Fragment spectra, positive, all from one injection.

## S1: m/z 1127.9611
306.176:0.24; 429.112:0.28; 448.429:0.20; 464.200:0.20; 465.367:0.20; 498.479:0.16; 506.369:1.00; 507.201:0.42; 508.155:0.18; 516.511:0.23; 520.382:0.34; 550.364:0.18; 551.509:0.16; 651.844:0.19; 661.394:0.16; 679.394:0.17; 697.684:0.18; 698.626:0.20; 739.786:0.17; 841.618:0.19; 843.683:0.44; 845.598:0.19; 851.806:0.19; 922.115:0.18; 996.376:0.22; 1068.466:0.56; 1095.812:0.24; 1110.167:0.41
The ion is C76H128NaO4+. Another ion of the same compound would help confirm this. Some main peaks are unassigned, so the spectrum may be mixed. It comes off at 4043 s.

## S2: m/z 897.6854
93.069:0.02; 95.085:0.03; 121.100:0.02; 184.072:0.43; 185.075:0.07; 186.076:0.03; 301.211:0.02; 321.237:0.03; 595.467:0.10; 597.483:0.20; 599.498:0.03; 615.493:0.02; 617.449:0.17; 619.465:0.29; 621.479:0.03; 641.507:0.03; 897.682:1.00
Fragments with one fitting formula: 95.085 C7H11+, 93.069 C7H9+. It comes off at 4043 s.

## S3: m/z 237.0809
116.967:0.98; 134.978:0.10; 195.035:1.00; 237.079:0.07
Likely calcium adduct ion: CaC8H21O3S+. It comes off at 4055 s.

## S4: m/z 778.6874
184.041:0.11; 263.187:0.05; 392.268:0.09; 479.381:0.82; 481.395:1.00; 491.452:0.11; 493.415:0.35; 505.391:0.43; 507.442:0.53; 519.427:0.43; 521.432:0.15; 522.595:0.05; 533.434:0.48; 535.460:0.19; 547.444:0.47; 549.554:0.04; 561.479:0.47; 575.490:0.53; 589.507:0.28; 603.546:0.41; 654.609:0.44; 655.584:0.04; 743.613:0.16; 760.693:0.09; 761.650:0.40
Best ion formula, uncertain: C48H92NO6+. A better scan would help confirm this. It comes off at 4059 s.

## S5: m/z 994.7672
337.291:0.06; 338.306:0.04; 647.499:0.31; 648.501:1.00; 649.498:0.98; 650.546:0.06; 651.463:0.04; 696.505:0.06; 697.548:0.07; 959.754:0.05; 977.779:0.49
Best ion formula, uncertain: C65H102NO6+. What was isolated is the M+2 isotope of that ion. It comes off at 4063 s.

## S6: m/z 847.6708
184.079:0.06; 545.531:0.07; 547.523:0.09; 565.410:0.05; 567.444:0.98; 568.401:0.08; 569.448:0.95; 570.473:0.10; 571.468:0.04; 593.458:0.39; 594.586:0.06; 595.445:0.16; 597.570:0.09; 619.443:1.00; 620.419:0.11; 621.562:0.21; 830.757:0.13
The ion is C53H92NaO6+. A better scan would help confirm this. It comes off at 4065 s.

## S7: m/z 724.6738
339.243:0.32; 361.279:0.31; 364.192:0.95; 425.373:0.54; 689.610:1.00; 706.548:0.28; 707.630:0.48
Best ion formula, uncertain: C45H90NO5+. A better scan would help confirm this. Some main peaks are unassigned, so the spectrum may be mixed. It comes off at 4066 s.

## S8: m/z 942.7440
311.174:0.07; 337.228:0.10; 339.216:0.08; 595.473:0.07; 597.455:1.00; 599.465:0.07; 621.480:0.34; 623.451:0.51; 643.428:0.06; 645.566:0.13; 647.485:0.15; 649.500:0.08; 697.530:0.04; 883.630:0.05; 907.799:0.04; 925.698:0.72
Best ion formula, uncertain: C61H100NO6+. It comes off at 4068 s.

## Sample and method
Organism or sample type: Mus musculus
This injection: strain: C57BL/6J; method: LC-MS/MS lipidomics, HSS T3 column, Velos Orbitrap, positive mode; material: lung
Project: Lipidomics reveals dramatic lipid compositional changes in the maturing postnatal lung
